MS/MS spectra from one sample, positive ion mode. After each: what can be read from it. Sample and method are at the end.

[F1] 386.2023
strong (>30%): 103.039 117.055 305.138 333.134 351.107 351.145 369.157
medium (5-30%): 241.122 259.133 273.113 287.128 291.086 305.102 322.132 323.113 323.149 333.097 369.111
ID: Tentative composition C15H32NO10+. A better scan would help confirm this. Some main peaks are unassigned, so the spectrum may be mixed. tR 4.3 min.

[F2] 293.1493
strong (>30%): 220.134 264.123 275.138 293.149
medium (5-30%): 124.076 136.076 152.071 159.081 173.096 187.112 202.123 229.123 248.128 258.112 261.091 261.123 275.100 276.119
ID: Likely formula C15H20N2O4 ([M+H]+, ion C15H21N2O4+). tR 4.3 min.
Peak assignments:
124.076: C7H10NO+
136.076: C8H10NO+
152.071: C8H10NO2+
159.081: C11H11O+
173.096: C12H13O+
187.112: C13H15O+
202.123: C13H16NO+
220.134: C13H18NO2+
248.128: C14H18NO3+
258.112: C15H16NO3+
261.123: C14H17N2O3+
264.123: C14H18NO4+
293.149: C15H21N2O4+ (precursor)

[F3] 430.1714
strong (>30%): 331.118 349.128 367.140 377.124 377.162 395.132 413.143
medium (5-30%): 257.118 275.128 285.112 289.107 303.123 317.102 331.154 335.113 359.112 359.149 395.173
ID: Likely formula C19H24O10 ([M+NH4]+, ion C19H28NO10+). tR 4.3 min.
Peak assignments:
257.118: C16H17O3+
275.128: C16H19O4+
285.112: C17H17O4+
289.107: C16H17O5+
303.123: C17H19O5+
317.102: C17H17O6+
331.118: C18H19O6+
335.113: C17H19O7+
349.128: C18H21O7+
359.112: C19H19O7+
367.140: C18H23O8+
377.124: C19H21O8+
413.143: C19H25O10+

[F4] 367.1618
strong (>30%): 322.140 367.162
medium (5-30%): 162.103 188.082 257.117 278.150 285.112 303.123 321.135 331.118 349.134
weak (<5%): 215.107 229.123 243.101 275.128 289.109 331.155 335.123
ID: Mass differences fit CH3NO to 322.140. Fragments with one fitting formula: 162.103 C9H12N3+. Tentative formulas, best first: C16H23N4O6+ (78% of fragment height). tR 4.4 min.

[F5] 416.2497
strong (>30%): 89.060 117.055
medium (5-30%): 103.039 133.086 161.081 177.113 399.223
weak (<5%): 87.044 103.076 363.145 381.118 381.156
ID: Tentatively COC(=O)COCCOCCOCCOCCOCCOCCOCCO or a related isomer (C17H34O10, [M+NH4]+). tR 4.4 min.
Peak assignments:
89.060: C4H9O2+
103.039: C4H7O3+
103.076: C5H11O2+
117.055: C5H9O3+
133.086: C6H13O3+
161.081: C7H13O4+
177.113: C8H17O4+
399.223: C17H35O10+
Structure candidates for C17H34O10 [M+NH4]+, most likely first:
COC(=O)COCCOCCOCCOCCOCCOCCOCCO, p=0.38
something else, p=0.62

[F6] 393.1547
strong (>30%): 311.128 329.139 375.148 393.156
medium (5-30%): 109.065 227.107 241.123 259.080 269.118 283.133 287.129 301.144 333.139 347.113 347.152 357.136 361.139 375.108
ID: Likely formula C20H24O8 ([M+H]+, ion C20H25O8+). tR 4.4 min.
Peak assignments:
109.065: C7H9O+
227.107: C15H15O2+
241.123: C16H17O2+
269.118: C17H17O3+
283.133: C18H19O3+
287.129: C17H19O4+
301.144: C18H21O4+
311.128: C19H19O4+
329.139: C19H21O5+
347.113: C18H19O7+
393.156: C20H25O8+ (precursor)

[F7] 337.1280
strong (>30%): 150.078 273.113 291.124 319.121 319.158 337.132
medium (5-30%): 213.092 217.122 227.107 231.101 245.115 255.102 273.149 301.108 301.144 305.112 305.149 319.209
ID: The ion is C17H21O7+. A better scan would help confirm this. tR 4.4 min.
Peak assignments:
213.092: C14H13O2+
217.122: C14H17O2+
227.107: C15H15O2+
255.102: C16H15O3+
273.113: C16H17O4+
291.124: C16H19O5+
301.108: C17H17O5+
337.132: C17H21O7+ (precursor)

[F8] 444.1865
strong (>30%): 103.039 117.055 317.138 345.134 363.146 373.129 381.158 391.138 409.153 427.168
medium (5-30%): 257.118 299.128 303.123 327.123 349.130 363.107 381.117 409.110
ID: Likely formula C20H26O10 ([M+NH4]+, ion C20H30NO10+). tR 4.4 min.
Peak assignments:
103.039: C4H7O3+
117.055: C5H9O3+
299.128: C18H19O4+
303.123: C17H19O5+
317.138: C18H21O5+
327.123: C19H19O5+
345.134: C19H21O6+
349.130: C18H21O7+
363.107: C18H19O8+
363.146: C19H23O7+
373.129: C20H21O7+
381.117: C18H21O9+
391.138: C20H23O8+

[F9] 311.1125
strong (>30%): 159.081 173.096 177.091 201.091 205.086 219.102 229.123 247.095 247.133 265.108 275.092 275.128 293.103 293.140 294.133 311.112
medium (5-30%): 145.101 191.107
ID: Likely formula C15H18O7 ([M+H]+, ion C15H19O7+). tR 4.4 min.
Peak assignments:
145.101: C11H13+
159.081: C11H11O+
173.096: C12H13O+
177.091: C11H13O2+
191.107: C12H15O2+
201.091: C13H13O2+
205.086: C12H13O3+
219.102: C13H15O3+
265.108: C14H17O5+
275.092: C15H15O5+
293.103: C15H17O6+
311.112: C15H19O7+ (precursor)

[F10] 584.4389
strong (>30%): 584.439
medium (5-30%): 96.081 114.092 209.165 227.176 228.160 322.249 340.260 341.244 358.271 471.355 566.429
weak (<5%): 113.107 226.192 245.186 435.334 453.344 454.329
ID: Likely NCCCCCC(=O)NCCCCCC(=O)NCCCCCC(=O)NCCCCCC(=O)NCCCCCC(=O)O (C30H57N5O6, [M+H]+). Class: Fatty Acyls. tR 4.4 min.
Peak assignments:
96.081: C6H10N+
113.107: C6H13N2+
114.092: C6H12NO+ (piece *C(=O)CCCCCN)
209.165: C12H21N2O+
226.192: C12H24N3O+
227.176: C12H23N2O2+ (piece *C(=O)CCCCCNC(=O)CCCCCN)
228.160: C12H22NO3+ (piece *CCCCCC(=O)NCCCCCC(=O)O)
245.186: C12H25N2O3+ (piece *NCCCCCC(=O)NCCCCCC(=O)O)
322.249: C18H32N3O2+
340.260: C18H34N3O3+ (piece *C(=O)CCCCCNC(=O)CCCCCNC(=O)CCCCCN)
341.244: C18H33N2O4+ (piece *CCCCCC(=O)NCCCCCC(=O)NCCCCCC(=O)O)
358.271: C18H36N3O4+ (piece *NCCCCCC(=O)NCCCCCC(=O)NCCCCCC(=O)O)
435.334: C24H43N4O3+
453.344: C24H45N4O4+ (piece *C(=O)CCCCCNC(=O)CCCCCNC(=O)CCCCCNC(=O)CCCCCN)
454.329: C24H44N3O5+ (piece *CCCCCC(=O)NCCCCCC(=O)NCCCCCC(=O)NCCCCCC(=O)O)
471.355: C24H47N4O5+ (piece *NCCCCCC(=O)NCCCCCC(=O)NCCCCCC(=O)NCCCCCC(=O)O)
566.429: C30H56N5O5+
584.439: C30H58N5O6+ (precursor)
Structure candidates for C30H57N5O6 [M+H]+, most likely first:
NCCCCCC(=O)NCCCCCC(=O)NCCCCCC(=O)NCCCCCC(=O)NCCCCCC(=O)O, p=0.80
something else, p=0.20

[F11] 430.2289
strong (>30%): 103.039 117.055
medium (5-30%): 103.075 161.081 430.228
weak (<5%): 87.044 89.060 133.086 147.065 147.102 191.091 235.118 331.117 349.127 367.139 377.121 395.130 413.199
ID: Likely COC(=O)COCCOCCOCCOCCOCCOCCOCC(=O)O (C17H32O11, [M+NH4]+). tR 4.5 min.
Peak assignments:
87.044: C4H7O2+
103.039: C4H7O3+
103.075: C5H11O2+
117.055: C5H9O3+ (piece *CCOCC(=O)OC)
147.065: C6H11O4+
161.081: C7H13O4+ (piece *CCOCCOCC(=O)OC)
430.228: C17H36NO11+ (precursor)
Structure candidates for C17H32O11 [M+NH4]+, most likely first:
COC(=O)COCCOCCOCCOCCOCCOCCOCC(=O)O, p=0.73
something else, p=0.27

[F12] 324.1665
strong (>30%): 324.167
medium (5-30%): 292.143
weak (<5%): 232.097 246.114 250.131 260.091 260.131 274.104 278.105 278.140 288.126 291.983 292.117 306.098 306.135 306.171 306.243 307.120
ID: No annotation. tR 4.5 min.

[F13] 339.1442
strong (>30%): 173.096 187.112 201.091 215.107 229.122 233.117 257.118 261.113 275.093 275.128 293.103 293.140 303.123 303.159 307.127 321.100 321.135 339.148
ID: Mass differences fit 2 H2O to 303.123, CH2O2 to 293.140, C2H6O to 293.103, CH2O2 + H2O to 275.128. tR 4.5 min.

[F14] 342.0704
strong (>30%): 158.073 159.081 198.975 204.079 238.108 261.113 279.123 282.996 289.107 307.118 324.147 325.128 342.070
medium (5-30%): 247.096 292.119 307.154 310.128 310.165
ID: Tentative composition C15H21BrNO3+. tR 4.5 min.
Peak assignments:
158.073: C11H10O+•
159.081: C11H11O+
198.975: C8H8BrO+
204.079: C12H12O3+•
282.996: C12H12BrO3+
342.070: C15H21BrNO3+ (precursor)

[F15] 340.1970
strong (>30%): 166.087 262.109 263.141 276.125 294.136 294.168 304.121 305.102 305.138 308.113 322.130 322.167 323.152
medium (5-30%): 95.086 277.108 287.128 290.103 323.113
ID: Fragments with one fitting formula: 95.086 C7H11+. tR 4.5 min.

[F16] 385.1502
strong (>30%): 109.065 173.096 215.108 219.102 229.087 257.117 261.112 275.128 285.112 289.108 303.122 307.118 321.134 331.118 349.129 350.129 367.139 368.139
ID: Likely formula C18H24O9 ([M+H]+, ion C18H25O9+). tR 4.5 min.
Peak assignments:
109.065: C7H9O+
173.096: C12H13O+
219.102: C13H15O3+
257.117: C16H17O3+
261.112: C15H17O4+
275.128: C16H19O4+
285.112: C17H17O4+
289.108: C16H17O5+
303.122: C17H19O5+
307.118: C16H19O6+
321.134: C17H21O6+
331.118: C18H19O6+
349.129: C18H21O7+
367.139: C18H23O8+

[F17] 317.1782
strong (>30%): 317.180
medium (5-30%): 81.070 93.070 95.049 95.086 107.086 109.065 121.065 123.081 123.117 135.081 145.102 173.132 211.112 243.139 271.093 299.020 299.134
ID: Tentative composition C16H29O4S+. Another ion of the same compound would help confirm this. tR 4.5 min.
Peak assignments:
81.070: C6H9+
93.070: C7H9+
95.049: C6H7O+
95.086: C7H11+
107.086: C8H11+
109.065: C7H9O+
121.065: C8H9O+
123.081: C8H11O+
123.117: C9H15+
135.081: C9H11O+
145.102: C11H13+
173.132: C13H17+
317.180: C16H29O4S+ (precursor)

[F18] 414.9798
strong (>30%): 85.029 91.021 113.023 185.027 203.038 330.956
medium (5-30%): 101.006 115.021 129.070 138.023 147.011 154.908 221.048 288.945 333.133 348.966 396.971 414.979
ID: Fragments with one fitting formula: 129.070 C10H9+, 113.023 C5H5O3+, 85.029 C4H5O2+. tR 4.5 min.

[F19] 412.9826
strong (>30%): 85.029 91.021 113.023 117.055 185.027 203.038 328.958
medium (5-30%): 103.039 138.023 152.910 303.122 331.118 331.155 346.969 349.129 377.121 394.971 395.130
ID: Fragments with one fitting formula: 117.055 C5H9O3+, 113.023 C5H5O3+, 103.039 C4H7O3+, 85.029 C4H5O2+. tR 4.5 min.

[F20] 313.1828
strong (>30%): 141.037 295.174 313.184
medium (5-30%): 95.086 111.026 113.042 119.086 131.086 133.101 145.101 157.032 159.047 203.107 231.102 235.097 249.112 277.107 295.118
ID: Tentative composition C17H29O3S+. A better scan would help confirm this. tR 4.5 min.
Peak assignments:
95.086: C7H11+
111.026: C6H7S+
113.042: C6H9S+
119.086: C9H11+
131.086: C10H11+
133.101: C10H13+
141.037: C7H9OS+
145.101: C11H13+
157.032: C7H9O2S+
159.047: C7H11O2S+
295.174: C17H27O2S+
313.184: C17H29O3S+ (precursor)

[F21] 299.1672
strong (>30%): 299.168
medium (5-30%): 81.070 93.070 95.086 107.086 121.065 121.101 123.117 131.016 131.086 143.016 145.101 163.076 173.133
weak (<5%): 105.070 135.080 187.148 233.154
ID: Tentative composition C16H27O3S+. tR 4.6 min.
Peak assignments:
81.070: C6H9+
93.070: C7H9+
95.086: C7H11+
105.070: C8H9+
107.086: C8H11+
121.065: C8H9O+
121.101: C9H13+
123.117: C9H15+
131.016: C5H7O2S+
131.086: C10H11+
135.080: C9H11O+
143.016: C6H7O2S+
145.101: C11H13+
163.076: C10H11O2+
173.133: C13H17+
187.148: C14H19+
233.154: C15H21O2+
299.168: C16H27O3S+ (precursor)

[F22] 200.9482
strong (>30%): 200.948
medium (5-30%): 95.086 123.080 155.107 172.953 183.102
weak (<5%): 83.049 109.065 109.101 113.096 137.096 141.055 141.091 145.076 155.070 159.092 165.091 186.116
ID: Mass differences fit CO to 172.953. tR 4.6 min.

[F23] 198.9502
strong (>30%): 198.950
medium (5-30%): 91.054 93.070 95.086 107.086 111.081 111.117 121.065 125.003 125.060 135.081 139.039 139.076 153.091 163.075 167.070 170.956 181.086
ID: The ion is C6H4BrN2O+. Another ion of the same compound would help confirm this. Some main peaks are unassigned, so the spectrum may be mixed. tR 4.6 min.

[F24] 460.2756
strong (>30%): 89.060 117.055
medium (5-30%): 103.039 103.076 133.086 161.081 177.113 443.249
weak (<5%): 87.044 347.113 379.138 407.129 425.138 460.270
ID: Likely COC(=O)COCCOCCOCCOCCOCCOCCOCCOCCO (C19H38O11, [M+NH4]+). tR 4.6 min.
Peak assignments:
89.060: C4H9O2+ (piece *CCOCCO)
103.039: C4H7O3+
103.076: C5H11O2+
117.055: C5H9O3+
133.086: C6H13O3+ (piece *CCOCCOCCO)
161.081: C7H13O4+
177.113: C8H17O4+ (piece *CCOCCOCCOCCO)
443.249: C19H39O11+
Structure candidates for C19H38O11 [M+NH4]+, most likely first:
COC(=O)COCCOCCOCCOCCOCCOCCOCCOCCO, p=0.73
O=C(O)CCOCCOCCOCCOCCOCCOCCOCCOCCO, p=0.05
something else, p=0.22

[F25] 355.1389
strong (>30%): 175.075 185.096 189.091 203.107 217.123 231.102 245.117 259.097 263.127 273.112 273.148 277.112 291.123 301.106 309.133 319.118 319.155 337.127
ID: Mass differences fit 2 H2O to 319.118, CH2O2 to 309.133, 3 H2O to 301.106, CH2O2 + H2O to 291.123. tR 4.6 min.

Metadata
Source given for the study: environmental samples
Instrument: Q-Exactive
Preparation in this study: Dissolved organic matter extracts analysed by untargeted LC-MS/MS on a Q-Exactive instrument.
Method: Q-Exactive LC-MS/MS
Material: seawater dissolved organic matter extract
Project: DOM Scripps Pier - 02162016
Keywords: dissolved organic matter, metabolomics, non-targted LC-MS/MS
